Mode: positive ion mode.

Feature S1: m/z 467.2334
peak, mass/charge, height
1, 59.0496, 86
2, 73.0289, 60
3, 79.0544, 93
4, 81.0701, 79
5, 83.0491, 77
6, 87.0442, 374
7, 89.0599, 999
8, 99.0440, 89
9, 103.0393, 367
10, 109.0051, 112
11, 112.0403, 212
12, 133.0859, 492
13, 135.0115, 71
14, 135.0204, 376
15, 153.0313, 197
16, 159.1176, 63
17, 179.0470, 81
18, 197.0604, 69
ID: Fragments with one fitting formula: 159.1176 C12H15+, 103.0393 C4H7O3+, 89.0599 C4H9O2+, 87.0442 C4H7O2+, 83.0491 C5H7O+, 81.0701 C6H9+, 79.0544 C6H7+, 73.0289 C3H5O2+, 59.0496 C3H7O+. It comes off at 185 s.

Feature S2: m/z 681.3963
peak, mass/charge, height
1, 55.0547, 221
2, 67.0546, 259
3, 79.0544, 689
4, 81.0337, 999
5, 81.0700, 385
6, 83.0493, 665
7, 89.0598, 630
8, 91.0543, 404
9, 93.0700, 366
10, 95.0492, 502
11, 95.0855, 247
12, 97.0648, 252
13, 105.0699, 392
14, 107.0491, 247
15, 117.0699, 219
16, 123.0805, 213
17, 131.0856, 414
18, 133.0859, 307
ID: Candidate ion formulas, none certain: C40H57O9+ 0.16; C38H58NaO9+ 0.09. Fragments with one fitting formula: 123.0805 C8H11O+, 117.0699 C9H9+, 107.0491 C7H7O+, 105.0699 C8H9+, 97.0648 C6H9O+, 95.0855 C7H11+, 95.0492 C6H7O+, 93.0700 C7H9+, 91.0543 C7H7+, 89.0598 C4H9O2+, 83.0493 C5H7O+, 81.0700 C6H9+, 81.0337 C5H5O+, 79.0544 C6H7+, 67.0546 C5H7+, 55.0547 C4H7+. It comes off at 228 s.

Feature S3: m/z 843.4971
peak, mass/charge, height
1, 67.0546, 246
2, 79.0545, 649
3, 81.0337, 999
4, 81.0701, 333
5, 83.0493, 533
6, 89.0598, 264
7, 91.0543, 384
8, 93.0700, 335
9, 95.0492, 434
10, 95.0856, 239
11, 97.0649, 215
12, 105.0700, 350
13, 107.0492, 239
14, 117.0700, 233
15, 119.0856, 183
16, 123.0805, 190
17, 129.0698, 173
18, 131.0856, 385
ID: Fragments with one fitting formula: 129.0698 C10H9+, 123.0805 C8H11O+, 119.0856 C9H11+, 117.0700 C9H9+, 107.0492 C7H7O+, 105.0700 C8H9+, 97.0649 C6H9O+, 95.0856 C7H11+, 95.0492 C6H7O+, 93.0700 C7H9+, 91.0543 C7H7+, 89.0598 C4H9O2+, 83.0493 C5H7O+, 81.0701 C6H9+, 81.0337 C5H5O+, 79.0545 C6H7+, 67.0546 C5H7+. It comes off at 283 s.

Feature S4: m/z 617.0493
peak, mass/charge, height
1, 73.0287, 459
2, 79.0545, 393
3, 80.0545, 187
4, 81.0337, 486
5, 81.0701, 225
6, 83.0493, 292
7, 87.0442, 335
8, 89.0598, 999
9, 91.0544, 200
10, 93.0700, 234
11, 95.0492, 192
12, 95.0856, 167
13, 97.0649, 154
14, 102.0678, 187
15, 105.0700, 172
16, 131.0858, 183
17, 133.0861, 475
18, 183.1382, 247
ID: Fragments with one fitting formula: 105.0700 C8H9+, 97.0649 C6H9O+, 95.0856 C7H11+, 95.0492 C6H7O+, 93.0700 C7H9+, 91.0544 C7H7+, 89.0598 C4H9O2+, 87.0442 C4H7O2+, 83.0493 C5H7O+, 81.0701 C6H9+, 81.0337 C5H5O+, 79.0545 C6H7+, 73.0287 C3H5O2+. It comes off at 284 s.

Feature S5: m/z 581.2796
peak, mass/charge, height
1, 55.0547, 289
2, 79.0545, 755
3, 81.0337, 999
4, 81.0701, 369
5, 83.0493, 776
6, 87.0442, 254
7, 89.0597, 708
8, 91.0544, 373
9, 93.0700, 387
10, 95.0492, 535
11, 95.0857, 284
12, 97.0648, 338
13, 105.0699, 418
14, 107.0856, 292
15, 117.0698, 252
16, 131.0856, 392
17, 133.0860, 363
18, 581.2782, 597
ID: Candidate ion formulas, none certain: C26H45O14+ 0.81; C30H47O7P2+ 0.10. If right, neutral C26H44O14, [M+H]+. If C26H45O14+: assigned ions: 117.0698 C9H9+, 107.0856 C8H11+, 105.0699 C8H9+, 97.0648 C6H9O+, 95.0857 C7H11+, 95.0492 C6H7O+, 93.0700 C7H9+, 91.0544 C7H7+, 89.0597 C4H9O2+, 87.0442 C4H7O2+, 83.0493 C5H7O+, 81.0701 C6H9+, 81.0337 C5H5O+, 79.0545 C6H7+, 55.0547 C4H7+. It comes off at 211 s.

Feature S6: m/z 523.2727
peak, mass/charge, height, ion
1, 67.0157, 12, C2H4NaO+
2, 71.0494, 52, C4H7O+
3, 79.0546, 16, C6H7+
4, 81.0336, 16, C5H5O+
5, 83.0495, 18, C5H7O+
6, 87.0443, 26, C4H7O2+
7, 89.0598, 185, C4H9O2+
8, 91.0541, 10, C7H7+
9, 93.0700, 10, C7H9+
10, 95.0493, 13, C6H7O+
11, 103.0391, 21, C4H7O3+
12, 133.0862, 73, 
13, 135.0111, 32, 
14, 153.0212, 9, 
15, 177.1121, 22, 
16, 188.1038, 11, 
17, 463.2531, 21, 
18, 523.2732, 999, C22H44NaO12+ (precursor)
ID: Ion C22H44NaO12+, likely [M+Na]+ of C22H44O12; structure open. Another ion of the same compound would help confirm this. It comes off at 191 s.

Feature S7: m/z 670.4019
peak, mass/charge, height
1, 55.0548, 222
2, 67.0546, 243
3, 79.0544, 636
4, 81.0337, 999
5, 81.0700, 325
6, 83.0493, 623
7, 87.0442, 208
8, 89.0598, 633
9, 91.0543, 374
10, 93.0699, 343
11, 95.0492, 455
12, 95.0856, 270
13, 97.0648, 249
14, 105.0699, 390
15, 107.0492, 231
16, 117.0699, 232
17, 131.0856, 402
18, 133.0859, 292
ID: Candidate ion formulas, none certain: C31H60NO14+ 0.35. Fragments with one fitting formula: 117.0699 C9H9+, 107.0492 C7H7O+, 105.0699 C8H9+, 97.0648 C6H9O+, 95.0856 C7H11+, 95.0492 C6H7O+, 93.0699 C7H9+, 91.0543 C7H7+, 89.0598 C4H9O2+, 87.0442 C4H7O2+, 83.0493 C5H7O+, 81.0700 C6H9+, 81.0337 C5H5O+, 79.0544 C6H7+, 67.0546 C5H7+, 55.0548 C4H7+. It comes off at 249 s.

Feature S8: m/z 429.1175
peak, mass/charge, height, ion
1, 81.0701, 126, C6H9+
2, 89.0599, 171, C4H9O2+
3, 91.0542, 135, C7H7+
4, 93.0700, 136, C7H9+
5, 95.0857, 154, C7H11+
6, 103.0392, 102, C4H7O3+
7, 105.0701, 101, C8H9+
8, 107.0856, 120, C8H11+
9, 119.0856, 151, C9H11+
10, 133.1012, 156, 
11, 149.0236, 374, C8H5O3+
12, 171.1381, 153, 
13, 189.1635, 144, 
14, 193.0497, 718, C10H9O4+
15, 237.0759, 167, C12H13O5+ (C10H8O4 lost)
16, 341.0664, 177, C18H13O7+ (C4H8O2 lost)
17, 385.0924, 582, C20H17O8+ (C2H4O lost)
18, 429.1189, 999, C22H21O9+ (precursor)
ID: Ion formula probably C22H21O9+. It comes off at 326 s.

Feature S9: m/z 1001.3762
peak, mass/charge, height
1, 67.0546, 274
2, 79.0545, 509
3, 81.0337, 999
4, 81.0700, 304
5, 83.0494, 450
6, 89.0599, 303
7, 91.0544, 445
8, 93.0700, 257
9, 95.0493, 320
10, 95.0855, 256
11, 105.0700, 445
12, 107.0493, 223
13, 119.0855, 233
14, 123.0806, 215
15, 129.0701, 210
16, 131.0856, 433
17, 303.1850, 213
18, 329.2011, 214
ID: Fragments with one fitting formula: 129.0701 C10H9+, 123.0806 C8H11O+, 119.0855 C9H11+, 107.0493 C7H7O+, 105.0700 C8H9+, 95.0855 C7H11+, 95.0493 C6H7O+, 93.0700 C7H9+, 91.0544 C7H7+, 89.0599 C4H9O2+, 83.0494 C5H7O+, 81.0700 C6H9+, 81.0337 C5H5O+, 79.0545 C6H7+, 67.0546 C5H7+. It comes off at 336 s.

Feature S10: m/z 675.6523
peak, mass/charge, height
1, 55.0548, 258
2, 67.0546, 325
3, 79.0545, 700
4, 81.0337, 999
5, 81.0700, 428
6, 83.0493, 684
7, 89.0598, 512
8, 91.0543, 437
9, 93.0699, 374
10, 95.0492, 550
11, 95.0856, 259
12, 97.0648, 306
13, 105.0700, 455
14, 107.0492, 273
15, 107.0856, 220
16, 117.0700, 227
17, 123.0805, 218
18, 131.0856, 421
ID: Fragments with one fitting formula: 123.0805 C8H11O+, 117.0700 C9H9+, 107.0856 C8H11+, 107.0492 C7H7O+, 105.0700 C8H9+, 97.0648 C6H9O+, 95.0856 C7H11+, 95.0492 C6H7O+, 93.0699 C7H9+, 91.0543 C7H7+, 89.0598 C4H9O2+, 83.0493 C5H7O+, 81.0700 C6H9+, 81.0337 C5H5O+, 79.0545 C6H7+, 67.0546 C5H7+, 55.0548 C4H7+. It comes off at 292 s.

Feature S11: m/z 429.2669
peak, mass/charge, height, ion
1, 59.0497, 439, C3H7O+
2, 73.0287, 35, 
3, 87.0443, 460, C4H7O2+
4, 89.0599, 999, C4H9O2+
5, 90.0633, 31, 
6, 103.0391, 450, C4H7O3+
7, 103.0755, 438, C5H11O2+
8, 107.0705, 30, 
9, 121.0862, 28, 
10, 131.0706, 86, C6H11O3+
11, 133.0861, 510, 
12, 147.0654, 46, C6H11O4+
13, 147.1016, 86, C7H15O3+
14, 175.0966, 49, C8H15O4+
15, 177.1126, 79, 
16, 191.0920, 36, 
ID: [M+H]+ of C19H40O10; best candidate, uncertain: nonaethylene glycol monomethyl ether, COCCOCCOCCOCCOCCOCCOCCOCCOCCO. Likely class: Organooxygen compounds. It comes off at 176 s.
Ranked candidates for C19H40O10 [M+H]+: 51% nonaethylene glycol monomethyl ether, COCCOCCOCCOCCOCCOCCOCCOCCOCCO; 49% something else

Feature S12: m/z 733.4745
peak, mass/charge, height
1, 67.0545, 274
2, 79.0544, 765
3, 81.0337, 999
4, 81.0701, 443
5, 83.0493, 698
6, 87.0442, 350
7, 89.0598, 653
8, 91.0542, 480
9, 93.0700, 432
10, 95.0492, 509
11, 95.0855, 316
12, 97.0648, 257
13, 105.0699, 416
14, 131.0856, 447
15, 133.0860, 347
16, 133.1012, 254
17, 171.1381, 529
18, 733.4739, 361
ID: Candidate ion formulas, none certain: C38H69O13+ 0.18. Fragments with one fitting formula: 171.1381 C10H19O2+, 105.0699 C8H9+, 97.0648 C6H9O+, 95.0855 C7H11+, 95.0492 C6H7O+, 93.0700 C7H9+, 91.0542 C7H7+, 89.0598 C4H9O2+, 87.0442 C4H7O2+, 83.0493 C5H7O+, 81.0701 C6H9+, 81.0337 C5H5O+, 79.0544 C6H7+, 67.0545 C5H7+. It comes off at 341 s.

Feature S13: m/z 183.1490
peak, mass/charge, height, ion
1, 57.0704, 102, C4H9+ (C6H10N2O lost)
2, 67.0545, 29, 
3, 72.0811, 999, C4H10N+ (C6H9NO lost)
4, 87.0442, 122, 
5, 96.0808, 27, 
6, 113.9639, 68, 
7, 122.0965, 60, C8H12N+ (C2H7NO lost)
8, 123.0802, 35, 
9, 131.9744, 38, 
10, 140.1071, 291, C8H14NO+ (C2H5N lost)
11, 141.0698, 48, 
12, 141.1106, 74, 
13, 155.0854, 123, 
14, 156.1384, 91, C9H18NO+ (HCN lost)
15, 168.0933, 50, 
ID: The ion is C10H19N2O+. It comes off at 203 s.
Ranked candidates: 23% Valrocemide, CCCC(CCC)C(=O)NCC(N)=O as [M+H-H2O]+; 6% N-(1-cyanobutyl)pentanamide, CCCCC(=O)NC(C#N)CCC as [M+H]+; 71% something else

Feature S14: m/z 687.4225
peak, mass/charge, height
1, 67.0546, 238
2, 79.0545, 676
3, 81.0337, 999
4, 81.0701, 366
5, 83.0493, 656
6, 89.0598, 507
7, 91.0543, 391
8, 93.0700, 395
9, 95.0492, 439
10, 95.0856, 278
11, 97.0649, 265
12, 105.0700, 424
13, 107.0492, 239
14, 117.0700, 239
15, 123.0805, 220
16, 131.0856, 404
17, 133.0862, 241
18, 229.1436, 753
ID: Candidate ion formulas, none certain: C36H64O10P+ 0.34. Fragments with one fitting formula: 123.0805 C8H11O+, 117.0700 C9H9+, 107.0492 C7H7O+, 105.0700 C8H9+, 97.0649 C6H9O+, 95.0856 C7H11+, 95.0492 C6H7O+, 93.0700 C7H9+, 91.0543 C7H7+, 89.0598 C4H9O2+, 83.0493 C5H7O+, 81.0701 C6H9+, 81.0337 C5H5O+, 79.0545 C6H7+, 67.0546 C5H7+. It comes off at 263 s.

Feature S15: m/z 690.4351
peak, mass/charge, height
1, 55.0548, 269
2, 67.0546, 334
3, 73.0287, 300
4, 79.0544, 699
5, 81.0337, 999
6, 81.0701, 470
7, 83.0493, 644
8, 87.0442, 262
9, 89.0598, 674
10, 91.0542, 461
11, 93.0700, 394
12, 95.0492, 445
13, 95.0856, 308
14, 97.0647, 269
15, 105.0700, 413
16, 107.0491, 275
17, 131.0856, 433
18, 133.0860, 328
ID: Candidate ion formulas, none certain: C35H65NO10P+ 0.19. Fragments with one fitting formula: 107.0491 C7H7O+, 105.0700 C8H9+, 97.0647 C6H9O+, 95.0856 C7H11+, 95.0492 C6H7O+, 93.0700 C7H9+, 91.0542 C7H7+, 89.0598 C4H9O2+, 87.0442 C4H7O2+, 83.0493 C5H7O+, 81.0701 C6H9+, 81.0337 C5H5O+, 79.0544 C6H7+, 73.0287 C3H5O2+, 67.0546 C5H7+, 55.0548 C4H7+. It comes off at 301 s.

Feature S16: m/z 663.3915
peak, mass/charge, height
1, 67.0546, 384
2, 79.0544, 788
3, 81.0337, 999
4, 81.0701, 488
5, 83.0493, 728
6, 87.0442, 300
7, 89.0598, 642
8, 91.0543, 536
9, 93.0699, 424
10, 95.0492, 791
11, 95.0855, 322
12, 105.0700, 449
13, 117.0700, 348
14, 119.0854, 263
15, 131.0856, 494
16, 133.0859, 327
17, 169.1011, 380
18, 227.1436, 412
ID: Candidate ion formulas, none certain: C33H59O13+ 0.14; C37H59O8S+ 0.09. Fragments with one fitting formula: 169.1011 C13H13+, 119.0854 C9H11+, 117.0700 C9H9+, 105.0700 C8H9+, 95.0855 C7H11+, 95.0492 C6H7O+, 93.0699 C7H9+, 91.0543 C7H7+, 89.0598 C4H9O2+, 87.0442 C4H7O2+, 83.0493 C5H7O+, 81.0701 C6H9+, 81.0337 C5H5O+, 79.0544 C6H7+, 67.0546 C5H7+. It comes off at 298 s.

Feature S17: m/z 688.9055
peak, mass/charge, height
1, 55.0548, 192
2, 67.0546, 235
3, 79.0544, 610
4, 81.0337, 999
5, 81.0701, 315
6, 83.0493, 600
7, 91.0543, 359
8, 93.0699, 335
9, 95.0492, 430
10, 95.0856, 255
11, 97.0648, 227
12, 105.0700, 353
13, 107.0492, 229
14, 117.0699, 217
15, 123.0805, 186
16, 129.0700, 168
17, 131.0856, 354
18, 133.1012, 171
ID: Fragments with one fitting formula: 129.0700 C10H9+, 123.0805 C8H11O+, 117.0699 C9H9+, 107.0492 C7H7O+, 105.0700 C8H9+, 97.0648 C6H9O+, 95.0856 C7H11+, 95.0492 C6H7O+, 93.0699 C7H9+, 91.0543 C7H7+, 83.0493 C5H7O+, 81.0701 C6H9+, 81.0337 C5H5O+, 79.0544 C6H7+, 67.0546 C5H7+, 55.0548 C4H7+. It comes off at 239 s.

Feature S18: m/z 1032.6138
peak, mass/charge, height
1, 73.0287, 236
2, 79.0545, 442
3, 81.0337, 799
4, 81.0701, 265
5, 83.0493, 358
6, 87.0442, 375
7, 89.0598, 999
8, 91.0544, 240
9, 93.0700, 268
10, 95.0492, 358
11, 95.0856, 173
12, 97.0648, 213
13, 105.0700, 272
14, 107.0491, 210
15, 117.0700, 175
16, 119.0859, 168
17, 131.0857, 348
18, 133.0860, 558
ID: Fragments with one fitting formula: 119.0859 C9H11+, 117.0700 C9H9+, 107.0491 C7H7O+, 105.0700 C8H9+, 97.0648 C6H9O+, 95.0856 C7H11+, 95.0492 C6H7O+, 93.0700 C7H9+, 91.0544 C7H7+, 89.0598 C4H9O2+, 87.0442 C4H7O2+, 83.0493 C5H7O+, 81.0701 C6H9+, 81.0337 C5H5O+, 79.0545 C6H7+, 73.0287 C3H5O2+. It comes off at 228 s.

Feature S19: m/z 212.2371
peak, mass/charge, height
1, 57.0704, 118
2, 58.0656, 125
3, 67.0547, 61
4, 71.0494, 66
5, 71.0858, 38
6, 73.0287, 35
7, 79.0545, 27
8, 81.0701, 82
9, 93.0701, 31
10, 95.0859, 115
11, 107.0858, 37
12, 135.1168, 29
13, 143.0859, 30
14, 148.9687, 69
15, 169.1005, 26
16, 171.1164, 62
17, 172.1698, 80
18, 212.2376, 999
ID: The ion is C14H30N+. It comes off at 307 s.

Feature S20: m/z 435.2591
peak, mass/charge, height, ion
1, 55.0547, 73, C4H7+
2, 67.0547, 115, C5H7+
3, 73.0287, 149, C3H5O2+
4, 79.0542, 106, C6H7+
5, 81.0337, 81, C5H5O+
6, 81.0703, 97, C6H9+
7, 87.0442, 103, C4H7O2+
8, 89.0598, 389, C4H9O2+
9, 93.0699, 86, C7H9+
10, 97.1011, 174, C7H13+
11, 99.0441, 222, C5H7O2+
12, 107.0854, 96, C8H11+
13, 125.0961, 164, C8H13O+
14, 133.0865, 136, 
15, 197.1174, 162, C11H17O3+
16, 215.1280, 999, C11H19O4+
17, 259.1543, 381, C13H23O5+ (C8H16O4 lost)
18, 303.1802, 160, C15H27O6+ (C6H12O3 lost)
ID: Ion C21H39O9+, likely [M+H]+ of C21H38O9; structure open. It comes off at 236 s.

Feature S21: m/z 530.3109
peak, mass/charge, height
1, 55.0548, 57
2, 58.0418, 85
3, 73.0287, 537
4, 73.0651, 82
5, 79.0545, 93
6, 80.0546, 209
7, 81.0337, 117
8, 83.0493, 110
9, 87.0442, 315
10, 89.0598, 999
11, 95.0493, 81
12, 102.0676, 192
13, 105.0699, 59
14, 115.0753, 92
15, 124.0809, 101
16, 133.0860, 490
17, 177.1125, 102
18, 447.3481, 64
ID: Candidate ion formulas, none certain: C30H44NO7+ 0.63. If C30H44NO7+: fragment formulas: 115.0753 C6H11O2+, 105.0699 C8H9+, 95.0493 C6H7O+, 87.0442 C4H7O2+, 83.0493 C5H7O+, 81.0337 C5H5O+, 79.0545 C6H7+, 73.0651 C4H9O+, 73.0287 C3H5O2+, 55.0548 C4H7+. It comes off at 230 s.

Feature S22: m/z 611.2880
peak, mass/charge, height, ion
1, 55.0548, 152, C4H7+
2, 67.0546, 159, C5H7+
3, 79.0544, 401, C6H7+
4, 81.0337, 519, C5H5O+
5, 81.0701, 202, C6H9+
6, 83.0493, 434, C5H7O+
7, 89.0598, 252, C4H9O2+
8, 91.0543, 231, C7H7+
9, 93.0700, 199, C7H9+
10, 95.0492, 251, C6H7O+
11, 95.0857, 177, C7H11+
12, 97.0649, 136, C6H9O+
13, 105.0700, 194, C8H9+
14, 107.0492, 147, C7H7O+
15, 109.0649, 129, C7H9O+
16, 117.0699, 152, C9H9+
17, 131.0858, 205, 
18, 611.2887, 999, C25H48NaO15+ (precursor)
ID: Ion formula probably C25H48NaO15+. Another ion of the same compound would help confirm this. It comes off at 197 s.

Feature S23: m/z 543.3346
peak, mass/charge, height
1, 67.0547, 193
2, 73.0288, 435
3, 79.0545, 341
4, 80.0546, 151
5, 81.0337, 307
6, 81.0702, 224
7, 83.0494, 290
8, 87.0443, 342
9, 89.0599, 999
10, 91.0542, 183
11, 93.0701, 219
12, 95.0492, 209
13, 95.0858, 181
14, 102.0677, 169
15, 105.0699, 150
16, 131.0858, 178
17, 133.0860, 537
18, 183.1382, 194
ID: Candidate ion formulas, none certain: C29H51O7S+ 0.24. Fragments with one fitting formula: 105.0699 C8H9+, 95.0858 C7H11+, 95.0492 C6H7O+, 93.0701 C7H9+, 91.0542 C7H7+, 89.0599 C4H9O2+, 87.0443 C4H7O2+, 83.0494 C5H7O+, 81.0702 C6H9+, 81.0337 C5H5O+, 79.0545 C6H7+, 73.0288 C3H5O2+, 67.0547 C5H7+. It comes off at 281 s.

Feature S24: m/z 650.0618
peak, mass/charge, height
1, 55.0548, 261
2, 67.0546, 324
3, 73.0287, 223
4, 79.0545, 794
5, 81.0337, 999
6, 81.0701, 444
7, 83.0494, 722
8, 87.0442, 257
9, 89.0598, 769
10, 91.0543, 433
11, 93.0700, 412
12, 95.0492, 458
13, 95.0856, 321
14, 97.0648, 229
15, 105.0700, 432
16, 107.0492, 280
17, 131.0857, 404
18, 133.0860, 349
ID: Candidate ion formulas, none certain: C26H20NO19+ 0.59. If C26H20NO19+: main product ions: 107.0492 C7H7O+, 105.0700 C8H9+, 97.0648 C6H9O+, 95.0492 C6H7O+, 93.0700 C7H9+, 91.0543 C7H7+, 89.0598 C4H9O2+, 87.0442 C4H7O2+, 83.0494 C5H7O+, 81.0701 C6H9+, 81.0337 C5H5O+, 79.0545 C6H7+, 73.0287 C3H5O2+, 67.0546 C5H7+, 55.0548 C4H7+. It comes off at 286 s.

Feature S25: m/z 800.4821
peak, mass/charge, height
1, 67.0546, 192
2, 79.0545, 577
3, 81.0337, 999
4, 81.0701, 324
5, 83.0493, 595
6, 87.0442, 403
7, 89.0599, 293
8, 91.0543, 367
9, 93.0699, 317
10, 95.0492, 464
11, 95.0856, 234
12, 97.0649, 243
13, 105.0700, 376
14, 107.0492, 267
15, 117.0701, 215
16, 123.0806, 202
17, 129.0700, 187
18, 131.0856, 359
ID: Fragments with one fitting formula: 129.0700 C10H9+, 123.0806 C8H11O+, 117.0701 C9H9+, 107.0492 C7H7O+, 105.0700 C8H9+, 97.0649 C6H9O+, 95.0856 C7H11+, 95.0492 C6H7O+, 93.0699 C7H9+, 91.0543 C7H7+, 89.0599 C4H9O2+, 87.0442 C4H7O2+, 83.0493 C5H7O+, 81.0701 C6H9+, 81.0337 C5H5O+, 79.0545 C6H7+, 67.0546 C5H7+. It comes off at 193 s.

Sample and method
Acquired on: Q Exactive
This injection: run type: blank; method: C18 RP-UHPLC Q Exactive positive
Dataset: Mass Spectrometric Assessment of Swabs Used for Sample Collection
